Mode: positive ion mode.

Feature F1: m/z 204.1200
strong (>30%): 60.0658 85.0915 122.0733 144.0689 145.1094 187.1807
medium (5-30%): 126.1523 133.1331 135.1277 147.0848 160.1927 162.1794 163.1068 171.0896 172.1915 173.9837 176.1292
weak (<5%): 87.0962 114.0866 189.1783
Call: Low-mass fragments fit 163.1068 C6H15N2O3+. Eluted at 2.5 min.

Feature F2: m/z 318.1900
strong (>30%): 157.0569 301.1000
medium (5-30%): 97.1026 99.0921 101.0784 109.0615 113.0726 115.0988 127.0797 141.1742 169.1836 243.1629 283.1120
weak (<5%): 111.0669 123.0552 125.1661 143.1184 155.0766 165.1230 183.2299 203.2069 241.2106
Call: The ion is C15H28NO6+. This scan alone may not settle the call. Much of the strong signal is not assigned to this ion. Eluted at 1.8 min.

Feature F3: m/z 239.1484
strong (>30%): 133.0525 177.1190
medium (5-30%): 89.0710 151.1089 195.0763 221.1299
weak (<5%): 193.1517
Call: The ion is C10H23O6+. This scan alone may not settle the call. Much of the strong signal is not assigned to this ion. Eluted at 2.5 min.

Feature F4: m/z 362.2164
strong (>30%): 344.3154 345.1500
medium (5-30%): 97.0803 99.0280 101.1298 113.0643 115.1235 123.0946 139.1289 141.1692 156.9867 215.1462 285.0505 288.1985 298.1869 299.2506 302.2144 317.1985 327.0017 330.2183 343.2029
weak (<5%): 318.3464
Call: The ion is C17H32NO7+. This scan alone may not settle the call. Much of the strong signal is not assigned to this ion. Eluted at 2.4 min.

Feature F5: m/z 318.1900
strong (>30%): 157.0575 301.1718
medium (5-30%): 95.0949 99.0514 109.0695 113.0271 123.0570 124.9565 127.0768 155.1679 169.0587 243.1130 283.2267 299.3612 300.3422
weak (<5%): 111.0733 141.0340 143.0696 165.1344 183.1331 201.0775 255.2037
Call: The ion is C15H28NO6+. This scan alone may not settle the call. Much of the strong signal is not assigned to this ion. Eluted at 2.4 min.

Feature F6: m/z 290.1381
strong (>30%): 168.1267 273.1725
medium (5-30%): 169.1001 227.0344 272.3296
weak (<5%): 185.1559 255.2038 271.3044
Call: The ion is C16H20NO4+. This scan alone may not settle the call. Much of the strong signal is not assigned to this ion. Eluted at 2.4 min.

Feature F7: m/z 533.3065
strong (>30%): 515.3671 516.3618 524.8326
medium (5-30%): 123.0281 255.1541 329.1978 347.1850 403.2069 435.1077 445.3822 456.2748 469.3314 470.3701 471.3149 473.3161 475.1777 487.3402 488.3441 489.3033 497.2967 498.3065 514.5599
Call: Best ion formula, uncertain: C30H45O8+. This scan alone may not settle the call. Much of the strong signal is not assigned to this ion. Eluted at 2.3 min.

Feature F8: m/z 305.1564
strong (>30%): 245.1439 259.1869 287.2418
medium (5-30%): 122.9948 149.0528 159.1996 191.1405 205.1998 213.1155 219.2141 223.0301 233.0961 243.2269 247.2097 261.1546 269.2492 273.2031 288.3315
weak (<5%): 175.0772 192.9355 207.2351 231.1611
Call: The ion is C12H26NaO7+. Another ion of the same compound would help confirm this. Eluted at 2.6 min.

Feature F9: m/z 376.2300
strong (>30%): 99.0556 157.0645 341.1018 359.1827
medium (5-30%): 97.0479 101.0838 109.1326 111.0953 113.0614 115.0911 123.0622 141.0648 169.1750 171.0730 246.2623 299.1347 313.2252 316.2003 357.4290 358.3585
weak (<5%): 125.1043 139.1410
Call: Low-mass fragments fit 141.0648 C6H9N2O2+, 99.0556 C4H7N2O+. Eluted at 2.0 min.

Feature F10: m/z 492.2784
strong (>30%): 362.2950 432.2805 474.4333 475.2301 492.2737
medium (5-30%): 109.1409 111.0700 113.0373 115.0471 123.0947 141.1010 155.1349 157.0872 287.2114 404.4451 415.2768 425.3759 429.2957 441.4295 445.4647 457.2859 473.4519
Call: The ion is C23H42NO10+. This scan alone may not settle the call. Much of the strong signal is not assigned to this ion. Eluted at 2.1 min.

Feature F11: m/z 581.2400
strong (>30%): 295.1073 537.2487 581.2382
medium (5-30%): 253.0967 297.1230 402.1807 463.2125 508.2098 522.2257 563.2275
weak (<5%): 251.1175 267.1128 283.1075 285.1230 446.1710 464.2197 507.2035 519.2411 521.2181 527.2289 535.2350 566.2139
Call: C33H33N4O6+; most likely C33H32N4O6 as [M+H]+. No structure assigned. Class: Tetrapyrroles and derivatives. Estimated probability 0.75. Eluted at 2.4 min.
Assigned peaks: 251.1175: C16H15N2O+; 253.0967: C15H13N2O2+; 283.1075: C16H15N2O3+; 285.1230: C16H17N2O3+; 295.1073: C17H15N2O3+; 297.1230: C17H17N2O3+; 402.1807: C24H24N3O3+ loss of C9H9NO3; 446.1710: C25H24N3O5+ loss of C8H9NO; 508.2098: C32H30NO5+ loss of CH3N3O; 521.2181: C31H29N4O4+ loss of C2H4O2; 527.2289: C30H31N4O5+ loss of C3H2O; 535.2350: C32H31N4O4+ loss of CH2O2; 537.2487: C32H33N4O4+ loss of CO2; 563.2275: C33H31N4O5+ loss of H2O; 581.2382: C33H33N4O6+ (precursor)

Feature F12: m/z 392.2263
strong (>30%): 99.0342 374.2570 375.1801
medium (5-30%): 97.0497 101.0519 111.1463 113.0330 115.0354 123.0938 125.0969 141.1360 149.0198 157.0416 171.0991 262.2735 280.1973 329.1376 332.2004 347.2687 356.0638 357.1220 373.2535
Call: Best ion formula, uncertain: C19H30N5O4+. This scan alone may not settle the call. Much of the strong signal is not assigned to this ion. Eluted at 1.9 min.

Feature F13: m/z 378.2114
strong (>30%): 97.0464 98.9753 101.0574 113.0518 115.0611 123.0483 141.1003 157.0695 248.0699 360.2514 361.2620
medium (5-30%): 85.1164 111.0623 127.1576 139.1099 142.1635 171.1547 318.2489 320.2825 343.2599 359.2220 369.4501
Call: Not annotated. Eluted at 2.5 min.

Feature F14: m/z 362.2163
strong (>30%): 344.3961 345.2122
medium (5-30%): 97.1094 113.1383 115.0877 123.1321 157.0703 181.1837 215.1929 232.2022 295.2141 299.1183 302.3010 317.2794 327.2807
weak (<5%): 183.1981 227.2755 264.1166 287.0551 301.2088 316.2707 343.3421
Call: The ion is C17H32NO7+. This scan alone may not settle the call. Eluted at 2.0 min.

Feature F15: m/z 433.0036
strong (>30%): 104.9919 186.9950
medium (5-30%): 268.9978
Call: Probably not a sample metabolite as such: salt cluster ion, C10H15O10Na6+. Estimated probability 0.87. Eluted at 2.6 min.

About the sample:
Mass spectrometer: LTQ Velos ETD
Preparation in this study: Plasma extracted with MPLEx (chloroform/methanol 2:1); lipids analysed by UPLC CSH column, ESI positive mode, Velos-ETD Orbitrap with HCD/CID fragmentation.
Method: LC-MS/MS lipidomics, positive mode
Run type: pooled QC
Title: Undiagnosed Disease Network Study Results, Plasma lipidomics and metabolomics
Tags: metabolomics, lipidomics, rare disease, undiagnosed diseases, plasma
